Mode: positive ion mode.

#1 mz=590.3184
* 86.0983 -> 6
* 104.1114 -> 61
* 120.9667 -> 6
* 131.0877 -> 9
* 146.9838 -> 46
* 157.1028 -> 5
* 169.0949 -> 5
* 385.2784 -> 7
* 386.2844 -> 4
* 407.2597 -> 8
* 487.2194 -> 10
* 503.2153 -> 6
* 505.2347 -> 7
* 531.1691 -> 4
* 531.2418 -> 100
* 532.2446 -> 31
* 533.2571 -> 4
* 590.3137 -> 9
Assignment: Main product ions: 505.2347 C25H39NaO7P+, 503.2153 C25H37NaO7P+, 487.2194 C25H37NaO6P+, 407.2597 C27H35O3+, 146.9838 C4H4O4P+. The ion is C30H50NNaO7P+. Much of the strong signal is not assigned to this ion. tR 6.4 min.

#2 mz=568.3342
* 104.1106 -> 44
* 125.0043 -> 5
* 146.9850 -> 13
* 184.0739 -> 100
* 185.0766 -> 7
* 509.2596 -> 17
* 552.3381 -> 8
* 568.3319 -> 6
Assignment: Likely the lipid LPC 22:6 (C30H50NO7P, [M+H]+). A better scan would help confirm this. tR 6.7 min.

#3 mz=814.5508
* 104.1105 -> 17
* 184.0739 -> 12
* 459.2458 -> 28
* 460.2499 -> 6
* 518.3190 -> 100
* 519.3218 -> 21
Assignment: Tentative composition C44H81NO10P+. A better scan would help confirm this. tR 6.8 min.

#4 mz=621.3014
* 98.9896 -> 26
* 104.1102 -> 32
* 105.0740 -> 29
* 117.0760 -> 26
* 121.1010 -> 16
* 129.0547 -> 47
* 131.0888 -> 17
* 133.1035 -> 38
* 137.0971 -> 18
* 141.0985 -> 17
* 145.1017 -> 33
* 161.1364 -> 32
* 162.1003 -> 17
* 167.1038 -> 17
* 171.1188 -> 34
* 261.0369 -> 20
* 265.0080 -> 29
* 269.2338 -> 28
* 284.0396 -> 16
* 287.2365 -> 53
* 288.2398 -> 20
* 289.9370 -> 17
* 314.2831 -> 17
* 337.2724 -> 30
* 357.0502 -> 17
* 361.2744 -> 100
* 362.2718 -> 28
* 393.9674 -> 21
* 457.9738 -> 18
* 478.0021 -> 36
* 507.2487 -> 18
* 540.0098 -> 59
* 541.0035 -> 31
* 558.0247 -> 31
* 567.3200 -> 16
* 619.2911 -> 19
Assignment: The ion is C29H50O12P+. A better scan would help confirm this. Much of the strong signal is not assigned to this ion. tR 6.5 min.

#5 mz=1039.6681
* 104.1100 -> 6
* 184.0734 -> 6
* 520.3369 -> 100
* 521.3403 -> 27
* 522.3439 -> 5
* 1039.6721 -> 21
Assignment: Tentative composition C52H101N2O14P2+. A better scan would help confirm this. Much of the strong signal is not assigned to this ion. tR 6.4 min.

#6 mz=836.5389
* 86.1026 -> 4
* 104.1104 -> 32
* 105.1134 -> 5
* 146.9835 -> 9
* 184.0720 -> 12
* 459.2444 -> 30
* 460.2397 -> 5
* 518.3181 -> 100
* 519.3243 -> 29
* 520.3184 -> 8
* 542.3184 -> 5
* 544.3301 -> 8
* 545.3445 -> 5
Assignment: Tentative composition C44H80NNaO10P+. Another ion of the same compound would help confirm this. tR 6.6 min.

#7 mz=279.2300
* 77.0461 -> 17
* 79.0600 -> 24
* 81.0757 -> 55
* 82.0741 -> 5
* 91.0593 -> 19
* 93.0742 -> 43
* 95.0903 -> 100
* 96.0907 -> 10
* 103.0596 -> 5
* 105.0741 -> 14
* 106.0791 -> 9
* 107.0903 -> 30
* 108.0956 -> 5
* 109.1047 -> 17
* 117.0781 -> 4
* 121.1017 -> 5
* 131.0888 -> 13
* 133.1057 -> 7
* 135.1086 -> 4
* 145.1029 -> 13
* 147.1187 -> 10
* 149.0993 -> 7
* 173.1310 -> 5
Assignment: The ion is C18H31O2+. Much of the strong signal is not assigned to this ion. tR 6.8 min.

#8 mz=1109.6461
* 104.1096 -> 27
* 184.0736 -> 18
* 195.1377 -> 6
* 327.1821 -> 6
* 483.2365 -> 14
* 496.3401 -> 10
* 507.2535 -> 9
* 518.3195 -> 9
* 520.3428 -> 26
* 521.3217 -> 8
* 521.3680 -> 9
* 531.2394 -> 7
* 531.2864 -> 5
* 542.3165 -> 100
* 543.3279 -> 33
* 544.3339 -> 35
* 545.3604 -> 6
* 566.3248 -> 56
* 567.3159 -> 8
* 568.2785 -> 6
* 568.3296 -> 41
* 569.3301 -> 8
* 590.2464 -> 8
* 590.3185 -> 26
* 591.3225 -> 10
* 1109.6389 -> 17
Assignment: Tentative composition C56H100N2NaO14P2+. A better scan would help confirm this. Much of the strong signal is not assigned to this ion. tR 6.5 min.

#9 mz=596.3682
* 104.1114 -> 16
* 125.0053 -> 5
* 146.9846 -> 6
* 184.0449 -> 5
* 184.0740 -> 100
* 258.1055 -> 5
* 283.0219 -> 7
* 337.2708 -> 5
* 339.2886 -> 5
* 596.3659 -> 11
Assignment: A weak lead: LPC 24:6, C32H54NO7P, [M+H]+. tR 6.8 min.

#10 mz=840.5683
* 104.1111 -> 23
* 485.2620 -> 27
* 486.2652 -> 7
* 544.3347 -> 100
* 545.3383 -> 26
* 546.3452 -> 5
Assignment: A weak lead: PC 36:2;O2, C44H84NO10P, [M+Na]+. Another ion of the same compound would help confirm this. tR 6.8 min.

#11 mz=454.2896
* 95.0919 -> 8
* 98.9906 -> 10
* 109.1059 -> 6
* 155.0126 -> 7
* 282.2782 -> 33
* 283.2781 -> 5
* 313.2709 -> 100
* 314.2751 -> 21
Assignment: Precursor loses C2H8NO4P to 313.2709. The ion is C21H45NO7P+. A better scan would help confirm this. tR 6.5 min.

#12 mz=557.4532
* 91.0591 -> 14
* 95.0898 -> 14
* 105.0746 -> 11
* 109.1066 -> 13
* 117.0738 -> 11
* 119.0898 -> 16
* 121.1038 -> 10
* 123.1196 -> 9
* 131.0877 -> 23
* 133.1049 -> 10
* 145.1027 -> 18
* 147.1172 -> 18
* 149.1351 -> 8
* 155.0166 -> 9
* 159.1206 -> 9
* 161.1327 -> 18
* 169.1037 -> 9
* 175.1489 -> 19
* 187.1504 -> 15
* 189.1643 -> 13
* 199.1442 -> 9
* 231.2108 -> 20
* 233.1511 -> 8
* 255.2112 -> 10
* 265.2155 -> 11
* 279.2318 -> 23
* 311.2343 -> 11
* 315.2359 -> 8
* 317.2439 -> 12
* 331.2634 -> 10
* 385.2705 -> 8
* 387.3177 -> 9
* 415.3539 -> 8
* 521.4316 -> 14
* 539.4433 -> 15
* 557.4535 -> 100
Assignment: Precursor loses H2O to 539.4433. Fragment formulas: 279.2318 C18H31O2+, 231.2108 C17H27+. Tentative composition C36H61O4+. tR 6.8 min.

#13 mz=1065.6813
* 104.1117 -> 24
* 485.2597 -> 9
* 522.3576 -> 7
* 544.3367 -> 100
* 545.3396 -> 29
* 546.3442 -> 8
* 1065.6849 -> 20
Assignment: The ion is C52H104N2NaO14P2+. Much of the strong signal is not assigned to this ion. tR 6.8 min.

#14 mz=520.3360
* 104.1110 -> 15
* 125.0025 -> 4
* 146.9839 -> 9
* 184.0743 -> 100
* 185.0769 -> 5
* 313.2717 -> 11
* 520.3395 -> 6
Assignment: C26H51NO7P+; most likely C26H50NO7P as [M+H]+. No structure assigned. Class: Glycerophospholipids. A better scan would help confirm this. tR 6.5 min.

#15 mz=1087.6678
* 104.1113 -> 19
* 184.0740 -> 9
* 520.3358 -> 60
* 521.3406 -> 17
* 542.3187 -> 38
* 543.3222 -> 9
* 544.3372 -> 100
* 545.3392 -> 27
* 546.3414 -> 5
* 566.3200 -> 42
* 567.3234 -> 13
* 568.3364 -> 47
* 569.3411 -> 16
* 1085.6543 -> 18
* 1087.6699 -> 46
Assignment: The ion is C56H101N2O14P2+. A better scan would help confirm this. Much of the strong signal is not assigned to this ion. tR 6.4 min.

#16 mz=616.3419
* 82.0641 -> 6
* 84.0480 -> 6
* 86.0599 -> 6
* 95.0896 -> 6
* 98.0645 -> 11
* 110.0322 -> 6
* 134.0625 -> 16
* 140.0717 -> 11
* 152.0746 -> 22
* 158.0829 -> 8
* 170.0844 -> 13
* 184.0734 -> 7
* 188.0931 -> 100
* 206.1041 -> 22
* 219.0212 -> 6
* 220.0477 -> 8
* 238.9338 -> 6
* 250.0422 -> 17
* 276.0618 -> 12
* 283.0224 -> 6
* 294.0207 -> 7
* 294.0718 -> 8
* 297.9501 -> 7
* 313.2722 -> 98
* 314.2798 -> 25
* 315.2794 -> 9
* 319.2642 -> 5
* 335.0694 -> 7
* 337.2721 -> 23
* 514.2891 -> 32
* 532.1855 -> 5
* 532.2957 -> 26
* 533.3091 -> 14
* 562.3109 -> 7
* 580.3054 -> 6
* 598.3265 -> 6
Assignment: Assigned ions: 337.2721 C21H37O3+, 313.2722 C19H37O3+, 188.0931 C8H14NO4+. C27H55NO12P+; most likely C27H54NO12P as [M+H]+. No structure assigned. Class: Glycerophospholipids. tR 6.4 min.
Chance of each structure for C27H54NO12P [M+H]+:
CCCCCCCCCCCCCCCC(=O)OCC(O)COP(=O)(O)OCCNCC1(O)OCC(O)C(O)C1O, p=0.41
CCCCCCCCCCCCCCCC(=O)OC(CO)COP(=O)(O)OCCNCC1(O)OCC(O)C(O)C1O, p=0.13
other, p=0.46

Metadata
Source: Mus musculus
Instrument: maXis 4G
Study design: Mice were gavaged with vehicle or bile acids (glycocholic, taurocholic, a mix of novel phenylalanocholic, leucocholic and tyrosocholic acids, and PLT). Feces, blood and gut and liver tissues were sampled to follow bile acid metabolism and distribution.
Treatment: taurocholic acid gavage
Material: jejunum
Extract: methanol-water (7:3)
Title: Bile acids gavage experiment
Keywords: bile acids, mice
